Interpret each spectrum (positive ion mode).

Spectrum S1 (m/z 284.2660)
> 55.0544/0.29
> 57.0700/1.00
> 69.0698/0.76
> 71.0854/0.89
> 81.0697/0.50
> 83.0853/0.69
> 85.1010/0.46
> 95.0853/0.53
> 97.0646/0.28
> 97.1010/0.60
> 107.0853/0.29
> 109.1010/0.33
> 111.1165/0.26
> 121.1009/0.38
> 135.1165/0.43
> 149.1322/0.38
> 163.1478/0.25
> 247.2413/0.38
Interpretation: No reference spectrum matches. No formula scored well. Small ions: 83.0853 C6H11+, 81.0697 C6H9+, 71.0854 C5H11+, 69.0698 C5H9+, 57.0700 C4H9+, 55.0544 C4H7+. RT 0.1 min.

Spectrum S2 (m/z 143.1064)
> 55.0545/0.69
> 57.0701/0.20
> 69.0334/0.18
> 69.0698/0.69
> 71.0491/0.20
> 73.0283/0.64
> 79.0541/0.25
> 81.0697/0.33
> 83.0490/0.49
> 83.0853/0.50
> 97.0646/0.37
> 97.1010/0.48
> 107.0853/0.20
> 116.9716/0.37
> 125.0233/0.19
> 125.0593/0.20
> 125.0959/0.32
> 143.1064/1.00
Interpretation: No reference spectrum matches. No formula scored well. Neutral losses: H2O to 125.0959, CH2O2 to 97.1010, C2H6O to 97.0646, C2H4O2 to 83.0853. Small ions: 125.0959 C8H13O+, 97.1010 C7H13+, 97.0646 C6H9O+, 83.0853 C6H11+, 83.0490 C5H7O+, 81.0697 C6H9+, 73.0283 C3H5O2+, 71.0491 C4H7O+, 69.0698 C5H9+, 69.0334 C4H5O+, 57.0701 C4H9+, 55.0545 C4H7+. RT 0.1 min.

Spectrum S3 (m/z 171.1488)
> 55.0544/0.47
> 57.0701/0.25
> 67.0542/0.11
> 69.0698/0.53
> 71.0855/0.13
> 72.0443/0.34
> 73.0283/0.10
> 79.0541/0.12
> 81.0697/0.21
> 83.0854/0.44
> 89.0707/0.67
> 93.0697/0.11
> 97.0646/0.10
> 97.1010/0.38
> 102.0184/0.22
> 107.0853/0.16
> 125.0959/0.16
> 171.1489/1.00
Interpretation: Ion C9H19N2O+, likely [M+H]+ of C9H18N2O; structure open. (p = 0.77). RT 0.1 min.
Fragment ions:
55.0544: C4H7+
57.0701: C4H9+
67.0542: C5H7+
69.0698: C5H9+
71.0855: C5H11+
72.0443: C3H6NO+ (loss of C6H13N)
79.0541: C6H7+ (loss of C3H12N2O)
81.0697: C6H9+ (loss of C3H10N2O)
83.0854: C6H11+ (loss of C3H8N2O)
89.0707: C3H9N2O+ (loss of C6H10)
93.0697: C7H9+ (loss of C2H10N2O)
97.0646: C6H9O+ (loss of C3H10N2)
97.1010: C7H13+ (loss of C2H6N2O)
107.0853: C8H11+ (loss of CH8N2O)
125.0959: C8H13O+ (loss of CH6N2)
171.1489: C9H19N2O+ (precursor)

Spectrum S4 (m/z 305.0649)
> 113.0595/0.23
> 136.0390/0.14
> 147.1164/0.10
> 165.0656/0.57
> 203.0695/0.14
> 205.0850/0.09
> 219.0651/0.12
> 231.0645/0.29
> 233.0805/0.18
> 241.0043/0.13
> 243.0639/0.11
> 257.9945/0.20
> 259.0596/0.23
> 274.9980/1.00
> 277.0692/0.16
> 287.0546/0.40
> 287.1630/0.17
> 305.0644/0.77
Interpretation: Ion C15H13O7+, likely [M+H]+ of C15H12O7; structure open. RT 0.1 min.

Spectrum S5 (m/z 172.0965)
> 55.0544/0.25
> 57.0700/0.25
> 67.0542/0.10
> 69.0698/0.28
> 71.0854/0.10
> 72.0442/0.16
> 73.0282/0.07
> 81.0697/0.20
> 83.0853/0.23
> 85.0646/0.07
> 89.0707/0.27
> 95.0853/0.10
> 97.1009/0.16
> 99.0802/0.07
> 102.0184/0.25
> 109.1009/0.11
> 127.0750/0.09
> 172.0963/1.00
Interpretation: Ion C8H14NO3+, likely [M+H]+ of C8H13NO3; structure open. (p = 0.83). RT 0.1 min.
Fragment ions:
55.0544: C4H7+
57.0700: C4H9+
67.0542: C5H7+
69.0698: C5H9+
71.0854: C5H11+
72.0442: C3H6NO+
73.0282: C3H5O2+ (loss of C5H9NO)
81.0697: C6H9+ (loss of C2H5NO3)
83.0853: C6H11+ (loss of C2H3NO3)
85.0646: C5H9O+ (loss of C3H5NO2)
95.0853: C7H11+ (loss of CH3NO3)
97.1009: C7H13+ (loss of CHNO3)
99.0802: C6H11O+ (loss of C2H3NO2)
102.0184: C3H4NO3+ (loss of C5H10)
127.0750: C7H11O2+ (loss of CH3NO)
172.0963: C8H14NO3+ (precursor)

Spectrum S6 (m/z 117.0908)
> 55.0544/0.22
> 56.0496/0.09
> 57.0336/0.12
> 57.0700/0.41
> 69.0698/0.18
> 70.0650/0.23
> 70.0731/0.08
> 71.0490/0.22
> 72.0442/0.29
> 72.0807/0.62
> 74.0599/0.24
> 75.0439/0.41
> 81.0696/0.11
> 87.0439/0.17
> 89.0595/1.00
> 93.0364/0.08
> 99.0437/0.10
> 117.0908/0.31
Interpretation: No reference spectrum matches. No formula scored well. Neutral losses: C2H4 to 89.0595, C3H6 to 75.0439, C2H6O to 71.0490, C2H4O2 to 57.0700. Small ions: 89.0595 C4H9O2+, 87.0439 C4H7O2+, 75.0439 C3H7O2+, 74.0599 C3H8NO+, 72.0807 C4H10N+, 72.0442 C3H6NO+, 71.0490 C4H7O+, 70.0650 C4H8N+, 69.0698 C5H9+, 57.0700 C4H9+, 57.0336 C3H5O+, 56.0496 C3H6N+, 55.0544 C4H7+. Possible markers: 89.0595 (polyethylene glycol unit), 70.0650 (proline immonium). RT 0.1 min.

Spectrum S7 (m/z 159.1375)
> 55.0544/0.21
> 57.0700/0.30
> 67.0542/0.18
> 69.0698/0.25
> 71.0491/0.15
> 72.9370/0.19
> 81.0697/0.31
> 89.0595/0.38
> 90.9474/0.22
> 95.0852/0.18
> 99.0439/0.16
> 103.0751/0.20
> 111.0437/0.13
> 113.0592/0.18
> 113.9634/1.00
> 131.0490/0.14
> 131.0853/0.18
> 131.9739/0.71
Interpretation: Ion C9H19O2+, likely [M+H]+ of C9H18O2; structure open. RT 0.2 min.

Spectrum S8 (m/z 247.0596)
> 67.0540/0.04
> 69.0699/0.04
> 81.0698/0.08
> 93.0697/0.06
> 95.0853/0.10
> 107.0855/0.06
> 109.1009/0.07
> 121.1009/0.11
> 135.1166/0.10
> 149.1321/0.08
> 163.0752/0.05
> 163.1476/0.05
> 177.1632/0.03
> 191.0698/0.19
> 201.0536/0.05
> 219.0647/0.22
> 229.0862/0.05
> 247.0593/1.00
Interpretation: Tentative composition C13H11O5+. RT 0.2 min.

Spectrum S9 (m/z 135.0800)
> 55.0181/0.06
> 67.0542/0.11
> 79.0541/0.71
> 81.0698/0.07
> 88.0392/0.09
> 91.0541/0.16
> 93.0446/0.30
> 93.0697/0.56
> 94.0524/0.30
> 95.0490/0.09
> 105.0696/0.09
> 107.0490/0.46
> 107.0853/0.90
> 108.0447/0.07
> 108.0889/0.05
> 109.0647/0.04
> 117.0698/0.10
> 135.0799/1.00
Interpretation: Composition C9H11O+; not identified further. This scan alone may not settle the call. (p = 0.98). RT 0.2 min.
Fragment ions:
55.0181: C3H3O+ (loss of C6H8)
67.0542: C5H7+ (loss of C4H4O)
79.0541: C6H7+ (loss of C3H4O)
81.0698: C6H9+ (loss of C3H2O)
91.0541: C7H7+ (loss of C2H4O)
93.0697: C7H9+ (loss of C2H2O)
95.0490: C6H7O+ (loss of C3H4)
105.0696: C8H9+ (loss of CH2O)
107.0490: C7H7O+ (loss of C2H4)
107.0853: C8H11+ (loss of CO)
109.0647: C7H9O+ (loss of C2H2)
117.0698: C9H9+ (loss of H2O)
135.0799: C9H11O+ (precursor)

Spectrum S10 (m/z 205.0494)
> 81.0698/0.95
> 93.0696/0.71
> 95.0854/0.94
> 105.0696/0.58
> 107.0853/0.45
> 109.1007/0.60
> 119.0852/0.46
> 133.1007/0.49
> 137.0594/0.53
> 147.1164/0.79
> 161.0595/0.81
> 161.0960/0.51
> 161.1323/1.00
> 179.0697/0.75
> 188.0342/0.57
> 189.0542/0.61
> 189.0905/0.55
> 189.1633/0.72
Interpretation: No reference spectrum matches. No formula scored well. Neutral losses: CO2 to 161.0595. RT 0.2 min.

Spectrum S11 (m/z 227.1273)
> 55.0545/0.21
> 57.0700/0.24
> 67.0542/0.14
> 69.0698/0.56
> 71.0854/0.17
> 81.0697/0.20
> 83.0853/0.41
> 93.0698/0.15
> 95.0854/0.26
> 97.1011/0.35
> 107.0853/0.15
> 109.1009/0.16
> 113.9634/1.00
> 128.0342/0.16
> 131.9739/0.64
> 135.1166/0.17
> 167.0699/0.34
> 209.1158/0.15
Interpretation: Ion C12H19O4+, likely [M+H]+ of C12H18O4; structure open. (p = 0.76). RT 0.2 min.
Fragment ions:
55.0545: C4H7+
57.0700: C4H9+
67.0542: C5H7+
69.0698: C5H9+
71.0854: C5H11+
81.0697: C6H9+
83.0853: C6H11+
93.0698: C7H9+
95.0854: C7H11+
97.1011: C7H13+
107.0853: C8H11+
109.1009: C8H13+
135.1166: C10H15+ (loss of C2H4O4)
167.0699: C9H11O3+ (loss of C3H8O)
209.1158: C12H17O3+ (loss of H2O)

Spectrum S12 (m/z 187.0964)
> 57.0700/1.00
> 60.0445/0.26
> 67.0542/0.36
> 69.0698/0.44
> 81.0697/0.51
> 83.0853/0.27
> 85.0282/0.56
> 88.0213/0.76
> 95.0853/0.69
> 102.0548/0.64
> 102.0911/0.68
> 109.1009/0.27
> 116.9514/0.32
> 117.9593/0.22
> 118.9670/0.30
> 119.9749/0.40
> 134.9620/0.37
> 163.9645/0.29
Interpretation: Tentative composition C9H15O4+. (p = 0.56). RT 0.2 min.
Fragment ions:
57.0700: C4H9+
67.0542: C5H7+
69.0698: C5H9+
81.0697: C6H9+
83.0853: C6H11+
85.0282: C4H5O2+
95.0853: C7H11+ (loss of C2H4O4)
109.1009: C8H13+ (loss of CH2O4)

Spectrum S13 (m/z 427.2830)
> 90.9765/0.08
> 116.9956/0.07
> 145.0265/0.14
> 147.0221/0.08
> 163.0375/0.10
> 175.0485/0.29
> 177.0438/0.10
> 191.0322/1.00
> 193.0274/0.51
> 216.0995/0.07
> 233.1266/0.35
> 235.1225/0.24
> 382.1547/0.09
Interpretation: Composition C27H39O4+; not identified further. This scan alone may not settle the call. RT 0.2 min.

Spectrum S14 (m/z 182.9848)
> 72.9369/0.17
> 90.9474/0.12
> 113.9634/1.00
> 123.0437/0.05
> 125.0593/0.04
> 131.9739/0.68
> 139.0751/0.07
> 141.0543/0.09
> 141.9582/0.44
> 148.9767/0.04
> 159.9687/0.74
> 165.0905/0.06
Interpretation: Reads as inorganic or metal-containing ion. (p = 0.80). RT 0.2 min.

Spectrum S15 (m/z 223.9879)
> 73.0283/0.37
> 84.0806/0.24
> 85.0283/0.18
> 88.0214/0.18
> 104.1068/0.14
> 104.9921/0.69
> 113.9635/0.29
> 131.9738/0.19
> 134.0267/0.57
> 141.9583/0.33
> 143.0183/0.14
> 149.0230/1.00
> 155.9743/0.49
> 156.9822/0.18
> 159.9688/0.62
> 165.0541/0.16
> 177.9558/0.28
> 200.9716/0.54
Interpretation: Reads as iron adduct ion (FeC7H8N2O3+). This scan alone may not settle the call. (p = 0.91). RT 0.2 min.

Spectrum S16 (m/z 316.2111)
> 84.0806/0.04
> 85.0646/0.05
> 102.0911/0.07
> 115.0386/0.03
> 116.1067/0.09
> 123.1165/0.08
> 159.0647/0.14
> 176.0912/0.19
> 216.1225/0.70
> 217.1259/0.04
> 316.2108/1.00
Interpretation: [M+H]+ of C16H29NO5; best candidate, uncertain: COC(=O)CCC(=O)OCCN1C(C)(C)CC(O)CC1(C)C. (p = 0.64). RT 0.3 min.
Fragment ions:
84.0806: C5H10N+
85.0646: C5H9O+
102.0911: C5H12NO+
115.0386: C5H7O3+
116.1067: C6H14NO+
123.1165: C9H15+
159.0647: C7H11O4+
176.0912: C7H14NO4+
216.1225: C10H18NO4+
316.2108: C16H30NO5+ (precursor)
Chance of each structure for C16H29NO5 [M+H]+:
COC(=O)CCC(=O)OCCN1C(C)(C)CC(O)CC1(C)C: 64%
C=C(CC(=O)OC)OOCCN1C(C)(C)CC(O)CC1(C)C: 6%
COC(=O)CCC(=O)OCCN1C(C)(C)CCC(O)C1(C)C: 3%
something else: 27%

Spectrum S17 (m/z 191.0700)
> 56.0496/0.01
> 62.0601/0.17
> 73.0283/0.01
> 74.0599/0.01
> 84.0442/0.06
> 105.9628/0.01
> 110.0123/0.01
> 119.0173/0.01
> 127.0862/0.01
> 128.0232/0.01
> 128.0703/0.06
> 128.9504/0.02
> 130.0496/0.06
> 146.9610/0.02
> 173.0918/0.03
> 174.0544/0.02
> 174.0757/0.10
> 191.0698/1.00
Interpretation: Tentative composition C11H11O3+. This scan alone may not settle the call. RT 0.3 min.

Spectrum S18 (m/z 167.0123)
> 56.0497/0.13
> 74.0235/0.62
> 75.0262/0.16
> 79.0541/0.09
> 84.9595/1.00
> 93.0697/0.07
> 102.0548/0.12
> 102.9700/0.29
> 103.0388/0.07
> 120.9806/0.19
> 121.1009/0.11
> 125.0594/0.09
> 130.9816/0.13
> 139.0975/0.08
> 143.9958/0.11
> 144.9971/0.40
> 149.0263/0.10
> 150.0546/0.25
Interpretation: Reads as inorganic or metal-containing ion. This scan alone may not settle the call. (p = 0.78). RT 0.3 min.

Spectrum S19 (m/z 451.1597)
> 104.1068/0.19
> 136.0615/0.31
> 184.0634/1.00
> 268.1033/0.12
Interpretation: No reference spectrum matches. No formula scored well. Small ions: 136.0615 C5H6N5+, 104.1068 C5H14NO+. Possible markers: 136.0615 (protonated adenine), 104.1068 (choline). RT 0.3 min.

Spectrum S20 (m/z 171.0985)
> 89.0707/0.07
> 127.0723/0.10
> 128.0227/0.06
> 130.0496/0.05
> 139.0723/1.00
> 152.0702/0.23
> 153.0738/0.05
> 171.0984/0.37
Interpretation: [M+H]+ of C5H10N6O, probably 2-N-(methoxymethyl)-1,3,5-triazine-2,4,6-triamine, COCNc1nc(N)nc(N)n1. Class: Triazines. (p = 0.73). RT 0.3 min.
Fragment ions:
89.0707: C3H9N2O+ (loss of C2H2N4)
171.0984: C5H11N6O+ (precursor)
Chance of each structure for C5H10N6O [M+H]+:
2-N-(methoxymethyl)-1,3,5-triazine-2,4,6-triamine, COCNc1nc(N)nc(N)n1: 73%
something else: 27%

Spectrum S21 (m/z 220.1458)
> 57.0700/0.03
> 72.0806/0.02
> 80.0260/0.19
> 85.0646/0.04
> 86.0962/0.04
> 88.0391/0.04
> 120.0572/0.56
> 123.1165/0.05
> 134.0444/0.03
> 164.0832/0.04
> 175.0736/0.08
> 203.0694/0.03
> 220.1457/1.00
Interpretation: Ion C11H23ClNO+, likely [M+H]+ of C11H22ClNO; structure open. (p = 0.75). RT 0.3 min.
Fragment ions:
57.0700: C4H9+
72.0806: C4H10N+
80.0260: C2H7ClN+
85.0646: C5H9O+
86.0962: C5H12N+
120.0572: C5H11ClN+
123.1165: C9H15+ (loss of C2H8ClNO)
164.0832: C7H15ClNO+ (loss of C4H8)
220.1457: C11H23ClNO+ (precursor)
Chance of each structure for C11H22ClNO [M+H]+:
CC1(C)CC(O)CC(C)(C)N1CCCl (in silico): 18%
something else: 82%

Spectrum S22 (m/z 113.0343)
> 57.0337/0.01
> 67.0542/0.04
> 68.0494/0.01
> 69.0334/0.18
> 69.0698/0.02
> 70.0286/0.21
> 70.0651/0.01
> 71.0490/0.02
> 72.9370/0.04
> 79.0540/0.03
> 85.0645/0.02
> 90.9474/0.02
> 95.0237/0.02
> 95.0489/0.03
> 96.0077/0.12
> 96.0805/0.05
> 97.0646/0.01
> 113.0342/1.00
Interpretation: [M+H]+ of C4H4N2O2, probably Uracil, O=c1cc[nH]c(=O)[nH]1. RT 0.3 min.

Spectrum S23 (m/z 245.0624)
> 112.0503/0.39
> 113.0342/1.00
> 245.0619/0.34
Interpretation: Tentative composition C8H14NaO7+. This ion alone may not settle the call. Much of the strong signal is not assigned to this ion. RT 0.3 min.

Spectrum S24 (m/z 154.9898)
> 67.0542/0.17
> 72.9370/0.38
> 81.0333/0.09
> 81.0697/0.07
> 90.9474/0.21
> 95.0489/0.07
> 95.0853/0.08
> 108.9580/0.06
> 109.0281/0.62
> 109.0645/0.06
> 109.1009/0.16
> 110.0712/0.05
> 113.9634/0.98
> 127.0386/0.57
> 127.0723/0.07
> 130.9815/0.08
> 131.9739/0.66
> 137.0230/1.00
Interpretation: Reads as iron adduct ion (FeC4H7N2O+). (p = 0.93). RT 0.3 min.

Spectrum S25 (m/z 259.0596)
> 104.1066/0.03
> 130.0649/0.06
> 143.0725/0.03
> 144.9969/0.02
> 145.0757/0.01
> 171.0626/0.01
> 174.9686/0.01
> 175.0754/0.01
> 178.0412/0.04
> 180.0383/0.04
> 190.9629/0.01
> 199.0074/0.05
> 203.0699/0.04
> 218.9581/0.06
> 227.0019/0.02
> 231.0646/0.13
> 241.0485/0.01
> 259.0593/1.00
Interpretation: Composition C14H11O5+; not identified further. This scan alone may not settle the call. RT 0.3 min.

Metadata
Organism: Alternaria
MS platform: Q Exactive
Extract: ethyl acetate
Method: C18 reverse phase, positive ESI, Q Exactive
Material: fungal culture extract
Time: 3 weeks
Title: Chemical and Genetic Fungal Diversity
Tags: LCMS, ALTERNARIA
Accession: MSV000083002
